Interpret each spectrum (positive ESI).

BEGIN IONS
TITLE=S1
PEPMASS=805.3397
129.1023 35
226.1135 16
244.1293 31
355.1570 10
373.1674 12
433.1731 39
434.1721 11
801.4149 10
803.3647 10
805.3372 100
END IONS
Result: Tentative composition C32H53N8O14S+. Eluted at 2.8 min.
Peak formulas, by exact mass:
- 805.3372 C32H53N8O14S+ precursor
- 129.1023 C6H13N2O+

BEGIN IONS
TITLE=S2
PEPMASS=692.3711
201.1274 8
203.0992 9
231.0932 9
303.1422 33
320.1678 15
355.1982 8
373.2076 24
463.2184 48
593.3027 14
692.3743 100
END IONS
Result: No confident match or formula. Eluted at 2.8 min.

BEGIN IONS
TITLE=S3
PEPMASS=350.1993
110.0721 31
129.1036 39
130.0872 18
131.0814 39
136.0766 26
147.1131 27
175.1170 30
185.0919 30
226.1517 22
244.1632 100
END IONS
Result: Small ions: 136.0766 C8H10NO+, 131.0814 C5H11N2O2+, 130.0872 C6H12NO2+. Eluted at 2.8 min.

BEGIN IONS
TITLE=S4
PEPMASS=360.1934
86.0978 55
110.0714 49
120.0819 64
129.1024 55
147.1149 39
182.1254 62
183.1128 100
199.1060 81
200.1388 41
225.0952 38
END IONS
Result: Tentative composition C16H30N3O4S+. This spectrum alone may not be enough to confirm it. Eluted at 2.8 min.
Peak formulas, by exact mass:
- 225.0952 C12H17O2S+ loss of C4H13N3O2
- 200.1388 C9H18N3O2+ loss of C7H12O2S
- 183.1128 C9H15N2O2+ loss of C7H15NO2S
- 129.1024 C6H13N2O+
- 110.0714 C5H8N3+

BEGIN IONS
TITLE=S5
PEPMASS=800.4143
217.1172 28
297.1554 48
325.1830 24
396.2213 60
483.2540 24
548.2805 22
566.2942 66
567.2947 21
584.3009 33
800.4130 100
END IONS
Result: Tentative composition C34H58N9O13+. Eluted at 2.8 min.
Peak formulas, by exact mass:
- 800.4130 C34H58N9O13+ precursor
- 325.1830 C10H25N6O6+
- 217.1172 C9H17N2O4+

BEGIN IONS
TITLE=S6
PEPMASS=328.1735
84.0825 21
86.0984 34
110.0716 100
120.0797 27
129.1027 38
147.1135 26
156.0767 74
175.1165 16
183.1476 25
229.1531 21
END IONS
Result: Small ions: 129.1027 C6H13N2O+. Eluted at 2.8 min.

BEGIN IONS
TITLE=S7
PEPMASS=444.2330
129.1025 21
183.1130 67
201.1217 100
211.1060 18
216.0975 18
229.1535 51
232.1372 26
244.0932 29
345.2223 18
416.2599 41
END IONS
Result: Small ions: 129.1025 C6H13N2O+. Eluted at 2.8 min.

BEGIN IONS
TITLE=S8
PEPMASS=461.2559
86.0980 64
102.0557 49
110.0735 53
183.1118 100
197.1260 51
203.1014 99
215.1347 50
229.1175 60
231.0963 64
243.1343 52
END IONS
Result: Small ions: 102.0557 C4H8NO2+. Eluted at 2.8 min.

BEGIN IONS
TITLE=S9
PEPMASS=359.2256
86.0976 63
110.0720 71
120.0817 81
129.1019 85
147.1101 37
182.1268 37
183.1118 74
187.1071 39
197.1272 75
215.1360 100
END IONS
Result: Small ions: 120.0817 C8H10N+. Eluted at 2.8 min.

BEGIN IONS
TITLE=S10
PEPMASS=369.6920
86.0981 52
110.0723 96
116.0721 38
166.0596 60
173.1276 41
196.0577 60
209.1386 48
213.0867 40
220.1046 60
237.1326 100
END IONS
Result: Unknown. Eluted at 2.8 min.

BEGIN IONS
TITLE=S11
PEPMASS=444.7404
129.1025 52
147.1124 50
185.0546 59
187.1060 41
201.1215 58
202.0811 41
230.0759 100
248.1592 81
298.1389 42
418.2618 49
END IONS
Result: Small ions: 147.1124 C6H15N2O2+, 129.1025 C6H13N2O+. Eluted at 2.8 min.

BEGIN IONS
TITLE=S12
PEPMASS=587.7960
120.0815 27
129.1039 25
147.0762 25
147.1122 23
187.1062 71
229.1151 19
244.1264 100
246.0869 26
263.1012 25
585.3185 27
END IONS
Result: Small ions: 147.1122 C6H15N2O2+, 147.0762 C5H11N2O3+, 120.0815 C8H10N+. Eluted at 2.8 min.

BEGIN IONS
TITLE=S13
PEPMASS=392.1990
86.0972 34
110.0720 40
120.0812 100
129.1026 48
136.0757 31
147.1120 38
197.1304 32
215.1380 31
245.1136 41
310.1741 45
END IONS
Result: Small ions: 147.1120 C6H15N2O2+, 129.1026 C6H13N2O+, 120.0812 C8H10N+, 86.0972 C5H12N+. Eluted at 2.8 min.

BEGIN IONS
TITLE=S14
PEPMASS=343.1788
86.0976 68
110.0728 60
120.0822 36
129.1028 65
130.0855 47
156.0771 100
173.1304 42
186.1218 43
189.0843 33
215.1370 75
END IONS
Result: Small ions: 129.1028 C6H13N2O+. Eluted at 2.8 min.

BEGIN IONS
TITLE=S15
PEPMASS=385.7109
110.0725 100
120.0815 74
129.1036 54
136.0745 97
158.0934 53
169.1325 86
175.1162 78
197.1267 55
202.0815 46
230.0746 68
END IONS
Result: Small ions: 120.0815 C8H10N+. Eluted at 2.8 min.

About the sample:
Organism: Mus musculus
Mass spectrometer: maXis 4G
Treatment: glycocholic acid gavage
Extract: methanol-water (7:3)
Material: ileum
Title: Bile acids gavage experiment
Keywords: bile acids, mice
MassIVE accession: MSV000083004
